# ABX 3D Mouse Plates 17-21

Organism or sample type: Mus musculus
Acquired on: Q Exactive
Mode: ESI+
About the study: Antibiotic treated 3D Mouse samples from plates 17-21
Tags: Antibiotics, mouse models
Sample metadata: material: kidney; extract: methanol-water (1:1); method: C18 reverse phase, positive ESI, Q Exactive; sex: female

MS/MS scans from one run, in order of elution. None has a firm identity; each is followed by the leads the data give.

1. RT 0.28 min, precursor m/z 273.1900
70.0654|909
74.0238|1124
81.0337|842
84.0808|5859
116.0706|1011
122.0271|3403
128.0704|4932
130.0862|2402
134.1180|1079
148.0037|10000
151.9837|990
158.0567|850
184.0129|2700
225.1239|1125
Low-mass fragments fit 134.1180 C6H16NO2+, 128.0704 C6H10NO2+, 70.0654 C4H8N+.

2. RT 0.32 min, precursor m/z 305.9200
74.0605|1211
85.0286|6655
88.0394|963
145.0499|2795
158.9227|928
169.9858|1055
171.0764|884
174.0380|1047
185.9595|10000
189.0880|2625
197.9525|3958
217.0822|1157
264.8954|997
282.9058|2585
Low-mass fragments fit 88.0394 C3H6NO2+, 85.0286 C4H5O2+, 74.0605 C3H8NO+.

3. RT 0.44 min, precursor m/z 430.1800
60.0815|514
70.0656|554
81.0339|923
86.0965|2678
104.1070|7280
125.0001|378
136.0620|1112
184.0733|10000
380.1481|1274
Low-mass fragments fit 136.0620 C5H6N5+, 104.1070 C5H14NO+, 86.0965 C5H12N+, 81.0339 C5H5O+, 70.0656 C4H8N+. Possible markers: 104.1070 (choline).

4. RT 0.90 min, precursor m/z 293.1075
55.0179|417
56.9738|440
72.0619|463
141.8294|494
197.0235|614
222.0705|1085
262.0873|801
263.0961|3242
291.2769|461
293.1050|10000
Losses from the precursor: CH2O to 263.0961. Low-mass fragments fit 55.0179 C3H3O+.

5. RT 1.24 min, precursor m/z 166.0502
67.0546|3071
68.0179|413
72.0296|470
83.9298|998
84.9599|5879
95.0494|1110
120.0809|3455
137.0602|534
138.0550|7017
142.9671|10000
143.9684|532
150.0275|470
Ion formula probably C8H8NO3+. The call may need more than this one scan. Much of the strong signal is not assigned to this ion.

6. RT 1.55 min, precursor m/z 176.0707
55.9350|574
125.0028|428
128.9506|1453
130.0651|10000 C9H8N+
131.0683|334
132.0443|1208 C8H6NO+
135.9456|431
146.9611|571
148.0757|1499 C9H10NO+
153.9560|580
158.0602|3103 C10H8NO+
176.0705|2593 C10H10NO2+ (precursor)
C10H10NO2+; most likely C10H9NO2 as [M+H]+. No structure assigned. (p = 0.80).
Candidates for C10H9NO2 [M+H]+, with the chance of each: 4,5-dihydro-1H-1-benzazepine-2,3-dione, O=C1CCc2ccccc2NC1=O, p=0.07; Indole-3-acetic acid, O=C(O)Cc1c[nH]c2ccccc12, p=0.03; other, p=0.90

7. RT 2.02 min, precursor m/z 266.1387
83.9685|455
85.0285|10000 C4H5O2+
207.0649|795 C11H11O4+
266.1397|2407 C14H20NO4+ (precursor)
Ion formula probably C14H20NO4+. (p = 0.84)

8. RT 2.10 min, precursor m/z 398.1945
70.0655|830 C4H8N+
76.9835|710
86.0965|2930 C5H12N+
90.9840|611
104.1071|10000 C5H14NO+
165.0655|682
184.0735|6904 C5H15NO4P+
249.9472|786
398.1951|1115 C16H33NO8P+ (precursor)
C16H33NO8P+; most likely C16H32NO8P as [M+H]+. No structure assigned. Class: Glycerophospholipids. (p = 0.81).
Candidates for C16H32NO8P [M+H]+, with the chance of each: CCCC(=O)OCC(COP(=O)([O-])OCC[N+](C)(C)C)OC(=O)CCC, p=0.16; CCCCCC(=O)OCC(COP(=O)([O-])OCC[N+](C)(C)C)OC(C)=O, p=0.07; other, p=0.77

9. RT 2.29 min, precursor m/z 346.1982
70.0654|754 C4H8N+
72.0811|10000 C4H10N+
82.9141|582
86.0965|1298 C5H12N+
132.1027|947 C6H14NO2+
169.0979|1522 C8H13N2O2+
187.1082|2839 C8H15N2O3+
196.2452|627
201.1247|1188
215.1038|1421
235.2982|624
247.1295|1191 C10H19N2O5+
Tentatively Val-Asp-Ile, CCC(C)C(NC(=O)C(CC(=O)O)NC(=O)C(N)C(C)C)C(=O)O or a related isomer (C15H27N3O6, [M+H]+). Class: Polypeptides. (p = 0.52).
Candidates for C15H27N3O6 [M+H]+, with the chance of each: Val-Asp-Ile, CCC(C)C(NC(=O)C(CC(=O)O)NC(=O)C(N)C(C)C)C(=O)O, p=0.15; Val-Asp-Leu, CC(C)CC(NC(=O)C(CC(=O)O)NC(=O)C(N)C(C)C)C(=O)O, p=0.06; other, p=0.79

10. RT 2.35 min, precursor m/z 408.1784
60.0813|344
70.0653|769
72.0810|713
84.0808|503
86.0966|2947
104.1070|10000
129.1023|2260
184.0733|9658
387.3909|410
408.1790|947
Low-mass fragments fit 129.1023 C6H13N2O+, 104.1070 C5H14NO+, 86.0966 C5H12N+, 84.0808 C5H10N+, 72.0810 C4H10N+, 70.0653 C4H8N+. Possible markers: 104.1070 (choline).

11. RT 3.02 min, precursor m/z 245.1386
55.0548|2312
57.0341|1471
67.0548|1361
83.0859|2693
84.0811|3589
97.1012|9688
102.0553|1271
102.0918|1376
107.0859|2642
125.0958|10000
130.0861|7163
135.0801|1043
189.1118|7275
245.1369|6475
Losses from the precursor: C6H10O5 to 83.0859. Low-mass fragments fit 125.0958 C8H13O+, 107.0859 C8H11+, 102.0918 C5H12NO+, 97.1012 C7H13+, 84.0811 C5H10N+, 83.0859 C6H11+, 67.0548 C5H7+, 57.0341 C3H5O+, 55.0548 C4H7+. Possible markers: 84.0811 (lysine or pipecolate immonium).

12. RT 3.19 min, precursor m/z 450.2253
50.9567|370
60.0813|765 C3H10N+
70.0657|584 C4H8N+
74.0033|463
86.0967|1159 C5H12N+
104.1070|8115 C5H14NO+
125.0005|667 C2H6O4P+
143.8836|495
184.0733|10000 C5H15NO4P+
278.2807|488
426.7278|540
450.2265|1127 C20H37NO8P+ (precursor)
Tentatively the lipid PC 12:2 (C20H36NO8P, [M+H]+). This scan alone may not settle the call. (p = 0.56)

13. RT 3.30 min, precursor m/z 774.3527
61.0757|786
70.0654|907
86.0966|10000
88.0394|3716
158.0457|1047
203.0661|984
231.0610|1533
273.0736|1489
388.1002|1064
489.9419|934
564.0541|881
Low-mass fragments fit 88.0394 C3H6NO2+, 86.0966 C5H12N+, 70.0654 C4H8N+, 61.0757 C2H9N2+. Possible markers: 86.0966 (leucine or isoleucine immonium).

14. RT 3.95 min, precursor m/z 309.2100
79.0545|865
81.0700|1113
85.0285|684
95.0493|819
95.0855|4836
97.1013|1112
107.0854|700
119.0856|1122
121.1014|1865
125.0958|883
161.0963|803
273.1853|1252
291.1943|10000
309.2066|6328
Low-mass fragments fit 121.1014 C9H13+, 119.0856 C9H11+, 107.0854 C8H11+, 97.1013 C7H13+, 95.0855 C7H11+, 95.0493 C6H7O+, 85.0285 C4H5O2+, 81.0700 C6H9+, 79.0545 C6H7+.

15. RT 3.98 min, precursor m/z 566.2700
50.0535|557
55.9302|545
79.0546|657 C6H7+
86.0968|1859 C5H12N+
97.0864|900
104.1070|3484 C5H14NO+
177.1400|738
184.0729|10000 C5H15NO4P+
Ion formula probably C25H45NO11P+. (p = 0.62).
Candidates for C25H44NO11P [M+H]+, with the chance of each: 2-(prostaglandin G2)-glycero-3-phosphoethanolamine, CCCCCC(C=CC1C2CC(OO2)C1CC=CCCCC(=O)OC(CO)COP(=O)(O)OCCN)OO, p=0.27; other, p=0.73

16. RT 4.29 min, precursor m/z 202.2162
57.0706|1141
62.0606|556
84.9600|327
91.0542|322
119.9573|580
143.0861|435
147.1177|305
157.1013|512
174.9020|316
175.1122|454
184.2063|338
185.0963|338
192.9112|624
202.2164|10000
Ion formula probably C12H28NO+.

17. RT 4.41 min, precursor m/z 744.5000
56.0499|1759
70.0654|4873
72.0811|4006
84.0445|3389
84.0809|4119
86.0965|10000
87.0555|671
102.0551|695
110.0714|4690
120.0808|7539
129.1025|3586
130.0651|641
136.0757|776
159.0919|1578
Low-mass fragments fit 159.0919 C10H11N2+, 136.0757 C8H10NO+, 130.0651 C9H8N+, 129.1025 C6H13N2O+, 120.0808 C8H10N+, 110.0714 C5H8N3+, 102.0551 C4H8NO2+, 87.0555 C3H7N2O+, 86.0965 C5H12N+, 84.0809 C5H10N+, 84.0445 C4H6NO+, 72.0811 C4H10N+, 70.0654 C4H8N+, 56.0499 C3H6N+. Possible markers: 159.0919 (tryptophan immonium), 120.0808 (phenylalanine immonium), 110.0714 (histidine immonium).

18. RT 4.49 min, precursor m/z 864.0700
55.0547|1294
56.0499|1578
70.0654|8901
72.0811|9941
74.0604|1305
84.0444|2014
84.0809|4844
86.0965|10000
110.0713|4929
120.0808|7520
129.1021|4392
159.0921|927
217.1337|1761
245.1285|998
Low-mass fragments fit 159.0921 C10H11N2+, 129.1021 C6H13N2O+, 120.0808 C8H10N+, 110.0713 C5H8N3+, 86.0965 C5H12N+, 84.0809 C5H10N+, 84.0444 C4H6NO+, 74.0604 C3H8NO+, 72.0811 C4H10N+, 70.0654 C4H8N+, 56.0499 C3H6N+, 55.0547 C4H7+. Possible markers: 120.0808 (phenylalanine immonium), 110.0713 (histidine immonium), 86.0965 (leucine or isoleucine immonium).

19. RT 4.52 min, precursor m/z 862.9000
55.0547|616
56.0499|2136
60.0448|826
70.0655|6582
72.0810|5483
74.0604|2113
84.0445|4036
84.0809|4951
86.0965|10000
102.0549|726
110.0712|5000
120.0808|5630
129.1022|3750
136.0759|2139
Low-mass fragments fit 136.0759 C8H10NO+, 129.1022 C6H13N2O+, 120.0808 C8H10N+, 110.0712 C5H8N3+, 102.0549 C4H8NO2+, 86.0965 C5H12N+, 84.0809 C5H10N+, 84.0445 C4H6NO+, 74.0604 C3H8NO+, 72.0810 C4H10N+, 70.0655 C4H8N+, 60.0448 C2H6NO+, 56.0499 C3H6N+, 55.0547 C4H7+. Possible markers: 136.0759 (tyrosine immonium), 120.0808 (phenylalanine immonium), 110.0712 (histidine immonium).

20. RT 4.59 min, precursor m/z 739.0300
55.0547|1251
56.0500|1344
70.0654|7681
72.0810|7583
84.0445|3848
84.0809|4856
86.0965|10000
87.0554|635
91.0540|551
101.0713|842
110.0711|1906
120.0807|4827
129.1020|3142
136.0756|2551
Low-mass fragments fit 136.0756 C8H10NO+, 129.1020 C6H13N2O+, 120.0807 C8H10N+, 110.0711 C5H8N3+, 101.0713 C4H9N2O+, 91.0540 C7H7+, 87.0554 C3H7N2O+, 86.0965 C5H12N+, 84.0809 C5H10N+, 84.0445 C4H6NO+, 72.0810 C4H10N+, 70.0654 C4H8N+, 56.0500 C3H6N+, 55.0547 C4H7+. Possible markers: 136.0756 (tyrosine immonium), 120.0807 (phenylalanine immonium), 110.0711 (histidine immonium).

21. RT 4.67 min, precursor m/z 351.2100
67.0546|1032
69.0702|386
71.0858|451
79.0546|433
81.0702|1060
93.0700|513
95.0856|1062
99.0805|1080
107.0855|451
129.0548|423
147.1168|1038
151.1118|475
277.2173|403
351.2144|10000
Low-mass fragments fit 151.1118 C10H15O+, 147.1168 C11H15+, 129.0548 C6H9O3+, 107.0855 C8H11+, 99.0805 C6H11O+, 95.0856 C7H11+, 93.0700 C7H9+, 81.0702 C6H9+, 79.0546 C6H7+, 71.0858 C5H11+, 69.0702 C5H9+, 67.0546 C5H7+.

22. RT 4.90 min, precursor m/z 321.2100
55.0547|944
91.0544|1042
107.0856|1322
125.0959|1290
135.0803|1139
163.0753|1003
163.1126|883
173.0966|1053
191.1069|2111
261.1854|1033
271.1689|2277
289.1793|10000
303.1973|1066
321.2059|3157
Low-mass fragments fit 107.0856 C8H11+, 91.0544 C7H7+, 55.0547 C4H7+.

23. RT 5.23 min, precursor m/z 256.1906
67.0546|837 C5H7+
71.0858|1306 C5H11+
84.0807|1010 C5H10N+
112.1121|1476 C7H14N+
115.9644|1272
157.1010|989 C12H13+
168.7931|724
205.8816|924
210.1853|10000 C13H24NO+
214.8970|957
232.9292|1033
233.8784|1147
233.8992|6509
256.1901|9165 C14H26NO3+ (precursor)
C14H26NO3+; most likely C14H25NO3 as [M+H]+. No structure assigned. (p = 0.87)

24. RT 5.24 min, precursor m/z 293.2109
67.0547|1250 C5H7+
81.0702|3142 C6H9+
93.0703|1409 C7H9+
95.0494|1305 C6H7O+
95.0858|2615 C7H11+
121.1018|1204 C9H13+
133.1013|1142 C10H13+
149.0966|1212 C10H13O+
151.1125|3496 C10H15O+
159.1173|1105 C12H15+
168.0658|1124
247.2065|1127 C17H27O+
275.1987|4724
293.2117|10000 C18H29O3+ (precursor)
Composition C18H29O3+; not identified further. (p = 1.00)

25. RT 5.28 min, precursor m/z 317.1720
81.0702|861 C6H9+
91.0548|753 C7H7+
105.0702|923 C8H9+
116.9221|753
117.0702|1274 C9H9+
121.0650|970 C8H9O+
147.0804|929 C10H11O+
164.1476|756
171.1178|767 C13H15+
183.1179|753
187.1487|1337 C14H19+
189.1294|889
299.1998|938
317.1735|10000 C17H26NaO4+ (precursor)
Ion formula probably C17H26NaO4+. (p = 0.76)

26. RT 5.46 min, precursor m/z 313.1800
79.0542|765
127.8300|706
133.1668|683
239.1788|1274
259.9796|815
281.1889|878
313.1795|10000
Composition C20H25O3+; not identified further.

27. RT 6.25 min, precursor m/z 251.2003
67.0546|5986 C5H7+
81.0701|7217 C6H9+
93.0699|1627 C7H9+
95.0856|10000 C7H11+
107.0857|1763 C8H11+
109.1012|8086 C8H13+
121.1012|2703 C9H13+
123.1168|1840 C9H15+
131.0856|1300 C10H11+
135.1172|2369 C10H15+
149.0963|989 C10H13O+
201.1643|2756 C15H21+
219.1745|1370 C15H23O+
251.2003|3499 C16H27O2+ (precursor)
Tentatively the lipid FA 15:3 methyl ester (C16H26O2, [M+H]+). (p = 0.59)

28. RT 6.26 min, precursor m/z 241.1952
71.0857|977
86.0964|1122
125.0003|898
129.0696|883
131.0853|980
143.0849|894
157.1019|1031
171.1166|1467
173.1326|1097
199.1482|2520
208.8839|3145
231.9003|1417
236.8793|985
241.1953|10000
Losses from the precursor: C3H6 to 199.1482, C5H8 to 173.1326. Low-mass fragments fit 173.1326 C13H17+, 171.1166 C13H15+, 131.0853 C10H11+, 129.0696 C10H9+, 71.0857 C5H11+.

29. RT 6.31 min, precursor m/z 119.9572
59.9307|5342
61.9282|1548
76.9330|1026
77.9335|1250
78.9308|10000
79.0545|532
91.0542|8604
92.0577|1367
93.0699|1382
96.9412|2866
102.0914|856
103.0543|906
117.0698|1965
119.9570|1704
Reads as inorganic or metal-containing ion. (p = 0.80)
